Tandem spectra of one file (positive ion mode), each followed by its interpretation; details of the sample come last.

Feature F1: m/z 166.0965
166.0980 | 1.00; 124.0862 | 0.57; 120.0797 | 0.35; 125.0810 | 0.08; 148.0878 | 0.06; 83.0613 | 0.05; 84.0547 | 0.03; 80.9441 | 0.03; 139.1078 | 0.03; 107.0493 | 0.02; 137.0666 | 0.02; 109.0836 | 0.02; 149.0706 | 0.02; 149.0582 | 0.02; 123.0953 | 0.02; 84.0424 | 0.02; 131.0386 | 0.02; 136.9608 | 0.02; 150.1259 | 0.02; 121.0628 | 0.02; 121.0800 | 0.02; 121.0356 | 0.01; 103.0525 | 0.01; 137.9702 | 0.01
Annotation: Precursor loses C2H2O to 124.0862. Fragments with one fitting formula: 84.0547 C3H6N3+, 83.0613 C4H7N2+. Retention time: 9.2 min.

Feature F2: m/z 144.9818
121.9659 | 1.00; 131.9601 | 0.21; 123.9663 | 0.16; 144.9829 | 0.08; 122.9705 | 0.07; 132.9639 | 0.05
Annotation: Likely inorganic or metal-containing ion. Retention time: 9.0 min.

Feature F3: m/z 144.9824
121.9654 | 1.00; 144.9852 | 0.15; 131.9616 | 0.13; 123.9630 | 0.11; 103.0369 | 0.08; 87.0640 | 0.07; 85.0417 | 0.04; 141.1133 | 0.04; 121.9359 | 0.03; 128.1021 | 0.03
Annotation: Likely inorganic or metal-containing ion. Retention time: 9.5 min.

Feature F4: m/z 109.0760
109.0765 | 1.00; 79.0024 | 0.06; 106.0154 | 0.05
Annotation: The ion is C6H9N2+. A better scan would help confirm this. Retention time: 9.6 min.

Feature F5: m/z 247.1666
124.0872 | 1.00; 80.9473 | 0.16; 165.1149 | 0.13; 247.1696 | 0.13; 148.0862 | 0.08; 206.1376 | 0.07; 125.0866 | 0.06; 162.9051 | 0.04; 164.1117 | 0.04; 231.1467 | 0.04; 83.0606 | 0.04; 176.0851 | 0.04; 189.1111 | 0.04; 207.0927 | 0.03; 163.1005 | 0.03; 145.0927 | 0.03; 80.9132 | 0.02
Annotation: Tentative composition C12H19N6+. A better scan would help confirm this. Retention time: 9.4 min.
Peak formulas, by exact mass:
- 247.1696 precursor
- 148.0862 C8H10N3+ loss of C4H9N3
- 124.0872 C6H10N3+ loss of C6H9N3

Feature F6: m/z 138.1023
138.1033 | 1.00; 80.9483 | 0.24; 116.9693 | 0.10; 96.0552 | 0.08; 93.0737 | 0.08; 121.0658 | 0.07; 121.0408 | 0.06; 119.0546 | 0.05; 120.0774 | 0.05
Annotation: Tentative composition C7H12N3+. A better scan would help confirm this. Retention time: 9.1 min.

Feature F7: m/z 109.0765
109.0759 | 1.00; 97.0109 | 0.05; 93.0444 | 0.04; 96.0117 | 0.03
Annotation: Ion C6H9N2+, likely [M+H]+ of C6H8N2; structure open. Retention time: 9.0 min.

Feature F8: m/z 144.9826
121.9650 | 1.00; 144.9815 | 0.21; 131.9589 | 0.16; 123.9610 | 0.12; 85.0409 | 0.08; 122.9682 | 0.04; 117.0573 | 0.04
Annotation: Likely inorganic or metal-containing ion. Retention time: 9.5 min.

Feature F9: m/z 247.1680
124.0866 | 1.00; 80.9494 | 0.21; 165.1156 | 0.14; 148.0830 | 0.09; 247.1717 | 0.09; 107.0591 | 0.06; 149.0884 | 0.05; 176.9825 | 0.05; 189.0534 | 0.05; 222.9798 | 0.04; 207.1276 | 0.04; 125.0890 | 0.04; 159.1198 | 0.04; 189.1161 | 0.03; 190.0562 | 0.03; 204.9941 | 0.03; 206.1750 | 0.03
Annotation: Tentative composition C12H19N6+. A better scan would help confirm this. Retention time: 9.4 min.
Peak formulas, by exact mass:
- 124.0866 C6H10N3+ loss of C6H9N3

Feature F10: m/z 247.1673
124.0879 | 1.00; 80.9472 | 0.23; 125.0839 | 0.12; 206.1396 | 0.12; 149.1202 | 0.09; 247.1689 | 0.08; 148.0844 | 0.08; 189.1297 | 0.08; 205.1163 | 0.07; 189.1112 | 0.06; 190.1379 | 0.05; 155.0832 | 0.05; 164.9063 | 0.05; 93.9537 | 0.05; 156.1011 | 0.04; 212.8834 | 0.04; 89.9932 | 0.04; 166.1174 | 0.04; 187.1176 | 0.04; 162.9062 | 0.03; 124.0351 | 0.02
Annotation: Tentative composition C12H19N6+. A better scan would help confirm this. Retention time: 9.4 min.
Peak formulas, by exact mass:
- 247.1689 precursor
- 206.1396 C10H16N5+ loss of C2H3N
- 124.0879 C6H10N3+ loss of C6H9N3

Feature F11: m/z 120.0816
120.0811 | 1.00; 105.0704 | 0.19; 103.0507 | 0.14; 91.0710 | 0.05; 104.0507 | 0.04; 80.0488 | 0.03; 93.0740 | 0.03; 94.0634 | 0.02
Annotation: The ion is C8H10N+. A better scan would help confirm this. Retention time: 9.6 min.

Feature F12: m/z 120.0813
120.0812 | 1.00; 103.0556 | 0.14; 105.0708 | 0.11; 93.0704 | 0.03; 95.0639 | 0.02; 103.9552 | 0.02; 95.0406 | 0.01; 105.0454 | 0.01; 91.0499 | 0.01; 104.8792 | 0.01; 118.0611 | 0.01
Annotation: The ion is C8H10N+. A better scan would help confirm this. Retention time: 9.5 min.

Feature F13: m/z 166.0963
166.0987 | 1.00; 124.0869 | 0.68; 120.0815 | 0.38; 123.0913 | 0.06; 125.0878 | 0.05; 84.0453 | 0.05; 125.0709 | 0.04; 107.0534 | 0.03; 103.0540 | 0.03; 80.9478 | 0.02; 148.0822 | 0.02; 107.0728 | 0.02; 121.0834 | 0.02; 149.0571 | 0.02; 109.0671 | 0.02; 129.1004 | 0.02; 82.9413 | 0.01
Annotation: Fragments with one fitting formula: 123.0913 C7H11N2+, 120.0815 C8H10N+, 84.0453 C4H6NO+. Retention time: 9.2 min.

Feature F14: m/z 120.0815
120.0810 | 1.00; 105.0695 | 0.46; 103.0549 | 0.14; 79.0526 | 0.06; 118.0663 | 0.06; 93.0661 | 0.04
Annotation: The ion is C8H10N+. Possibly formed in the source. Retention time: 9.6 min.

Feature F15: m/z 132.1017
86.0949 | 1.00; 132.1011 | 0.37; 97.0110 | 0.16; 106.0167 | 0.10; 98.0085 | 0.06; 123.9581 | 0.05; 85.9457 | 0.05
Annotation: Tentative composition C6H14NO2+. A better scan would help confirm this. Retention time: 9.1 min.

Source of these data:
Organism or sample type: Escherichia coli
MS platform: maXis 4G
Preparation in this study: Direct injection of untreated culture supernatant (no SPE) on a maXis 4G QTOF mass spectrometer.
Setting: American Gut bloom isolates
Extract: untreated, no SPE
Material: culture supernatant
Method: direct injection, maXis 4G
Title: AMG Bloom Attack untreated supernatant
